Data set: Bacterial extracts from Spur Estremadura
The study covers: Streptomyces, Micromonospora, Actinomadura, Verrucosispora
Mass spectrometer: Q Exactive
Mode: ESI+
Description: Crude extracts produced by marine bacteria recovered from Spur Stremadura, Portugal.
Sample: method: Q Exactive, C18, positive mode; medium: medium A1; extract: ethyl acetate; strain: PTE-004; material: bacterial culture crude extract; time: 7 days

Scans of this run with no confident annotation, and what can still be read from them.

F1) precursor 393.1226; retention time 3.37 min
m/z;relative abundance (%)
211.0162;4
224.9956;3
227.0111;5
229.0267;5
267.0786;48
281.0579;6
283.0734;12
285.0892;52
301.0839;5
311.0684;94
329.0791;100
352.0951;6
Probably not a sample metabolite as such: iron adduct ion, FeC18H27NO5+.

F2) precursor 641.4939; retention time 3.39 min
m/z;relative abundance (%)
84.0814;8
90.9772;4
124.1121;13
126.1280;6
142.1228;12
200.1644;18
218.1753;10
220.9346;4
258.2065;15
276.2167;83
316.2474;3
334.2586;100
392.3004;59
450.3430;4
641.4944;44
Best ion formula, uncertain: C32H69N2O10+.
Peaks: m/z 84.0814 C5H10N+ | m/z 124.1121 C8H14N+ | m/z 126.1280 C8H16N+ | m/z 142.1228 C8H16NO+ | m/z 200.1644 C11H22NO2+ | m/z 218.1753 C11H24NO3+ | m/z 258.2065 C14H28NO3+ | m/z 276.2167 C14H30NO4+ | m/z 334.2586 C17H36NO5+ | m/z 392.3004 C20H42NO6+ | m/z 450.3430 C23H48NO7+ | m/z 641.4944 precursor

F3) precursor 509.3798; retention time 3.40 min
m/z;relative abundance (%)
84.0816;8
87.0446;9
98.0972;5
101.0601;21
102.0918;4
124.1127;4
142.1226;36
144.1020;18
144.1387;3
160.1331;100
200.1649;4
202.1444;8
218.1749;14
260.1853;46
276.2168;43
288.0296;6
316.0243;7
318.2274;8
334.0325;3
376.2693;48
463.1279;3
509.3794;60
By mass alone: 101.0601 C5H9O2+, 87.0446 C4H7O2+, 84.0816 C5H10N+.

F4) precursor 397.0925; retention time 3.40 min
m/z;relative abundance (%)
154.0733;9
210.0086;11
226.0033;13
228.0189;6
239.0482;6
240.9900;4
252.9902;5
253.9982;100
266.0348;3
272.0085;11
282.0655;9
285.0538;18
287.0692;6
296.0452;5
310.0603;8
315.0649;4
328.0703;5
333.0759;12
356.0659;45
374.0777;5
Probably not a sample metabolite as such: iron adduct ion, FeC17H25O7+.

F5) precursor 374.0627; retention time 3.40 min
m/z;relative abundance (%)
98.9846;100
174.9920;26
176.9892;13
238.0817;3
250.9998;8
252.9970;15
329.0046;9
Candidate ion formulas, none certain: C12H18NNaO9P+ (score 0.34, explains 97%).

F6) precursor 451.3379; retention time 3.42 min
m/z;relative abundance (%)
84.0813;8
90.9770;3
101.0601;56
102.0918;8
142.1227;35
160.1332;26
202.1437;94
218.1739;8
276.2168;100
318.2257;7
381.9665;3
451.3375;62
By mass alone: 102.0918 C5H12NO+, 84.0813 C5H10N+. Candidate ion formulas, none certain: C22H47N2O7+ (score 0.13, explains 80%).

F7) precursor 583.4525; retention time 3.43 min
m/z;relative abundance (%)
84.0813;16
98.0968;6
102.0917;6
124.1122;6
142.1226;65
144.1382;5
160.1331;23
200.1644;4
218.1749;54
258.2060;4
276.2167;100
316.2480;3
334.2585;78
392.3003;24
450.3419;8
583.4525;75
By mass alone: 124.1122 C8H14N+, 98.0968 C6H12N+, 84.0813 C5H10N+.

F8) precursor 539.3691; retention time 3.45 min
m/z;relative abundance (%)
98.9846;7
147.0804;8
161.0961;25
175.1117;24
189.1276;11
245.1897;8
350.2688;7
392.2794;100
Candidate ion formulas, none certain: C29H51N2O7+ (score 0.38, explains 90%).

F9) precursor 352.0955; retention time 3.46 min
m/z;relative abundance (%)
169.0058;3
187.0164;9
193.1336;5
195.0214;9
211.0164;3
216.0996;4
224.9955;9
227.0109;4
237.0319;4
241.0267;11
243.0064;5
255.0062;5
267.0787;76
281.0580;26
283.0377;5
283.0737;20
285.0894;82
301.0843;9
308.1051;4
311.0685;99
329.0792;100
Probably not a sample metabolite as such: iron adduct ion, FeC14H22N3O4+.

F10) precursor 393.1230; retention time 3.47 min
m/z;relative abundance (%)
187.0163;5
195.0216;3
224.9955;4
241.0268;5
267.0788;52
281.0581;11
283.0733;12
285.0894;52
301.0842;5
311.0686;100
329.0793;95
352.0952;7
Probably not a sample metabolite as such: iron adduct ion, FeC18H27NO5+.

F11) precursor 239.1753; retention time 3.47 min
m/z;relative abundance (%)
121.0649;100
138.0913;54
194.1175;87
Ion C13H23N2O2+, likely [M+NH4]+ of C13H19NO2; structure open. Class: Phenols.
Peaks: m/z 121.0649 C8H9O+ | m/z 138.0913 C8H12NO+ | m/z 194.1175 C11H16NO2+ (loss of C2H7N)
Candidates for C13H19NO2 [M+NH4]+, with the chance of each: 0.13 CCC(C)C(=O)NCCc1ccc(O)cc1 | 0.08 C5:0 Tyramine, CCCCC(=O)NCCc1ccc(O)cc1 | 0.06 N-[2-(4-hydroxyphenyl)ethyl]-3-methylbutanamide, CC(C)CC(=O)NCCc1ccc(O)cc1 | 0.73 none of these

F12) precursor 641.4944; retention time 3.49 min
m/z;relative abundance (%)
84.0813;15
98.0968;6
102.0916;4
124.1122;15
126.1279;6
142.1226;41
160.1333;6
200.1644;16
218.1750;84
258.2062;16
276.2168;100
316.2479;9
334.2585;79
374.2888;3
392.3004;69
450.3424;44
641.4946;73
Best ion formula, uncertain: C32H69N2O10+.
Peaks: m/z 84.0813 C5H10N+ | m/z 98.0968 C6H12N+ | m/z 102.0916 C5H12NO+ | m/z 124.1122 C8H14N+ | m/z 126.1279 C8H16N+ | m/z 142.1226 C8H16NO+ | m/z 160.1333 C8H18NO2+ | m/z 200.1644 C11H22NO2+ | m/z 218.1750 C11H24NO3+ | m/z 258.2062 C14H28NO3+ | m/z 276.2168 C14H30NO4+ | m/z 316.2479 C17H34NO4+ | m/z 334.2585 C17H36NO5+ | m/z 392.3004 C20H42NO6+ | m/z 450.3424 C23H48NO7+ | m/z 641.4946 precursor

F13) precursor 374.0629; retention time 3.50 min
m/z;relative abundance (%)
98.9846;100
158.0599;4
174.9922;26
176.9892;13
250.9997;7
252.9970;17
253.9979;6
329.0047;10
Candidate ion formulas, none certain: C12H18NNaO9P+ (score 0.31, explains 96%).

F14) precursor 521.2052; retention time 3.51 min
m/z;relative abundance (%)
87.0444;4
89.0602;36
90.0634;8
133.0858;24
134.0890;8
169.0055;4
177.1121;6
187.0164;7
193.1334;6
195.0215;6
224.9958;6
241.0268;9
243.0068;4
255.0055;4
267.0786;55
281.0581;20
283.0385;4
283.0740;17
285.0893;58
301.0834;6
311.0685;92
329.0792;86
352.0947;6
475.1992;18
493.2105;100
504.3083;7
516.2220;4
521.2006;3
Neutral losses: CO to 493.2105, CH2O2 to 475.1992. By mass alone: 89.0602 C4H9O2+.

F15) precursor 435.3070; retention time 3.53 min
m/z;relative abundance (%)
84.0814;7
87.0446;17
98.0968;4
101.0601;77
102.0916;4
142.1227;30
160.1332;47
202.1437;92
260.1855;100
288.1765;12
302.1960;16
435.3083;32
By mass alone: 87.0446 C4H7O2+, 84.0814 C5H10N+. Candidate ion formulas, none certain: C21H43N2O7+ (score 0.40, explains 93%).
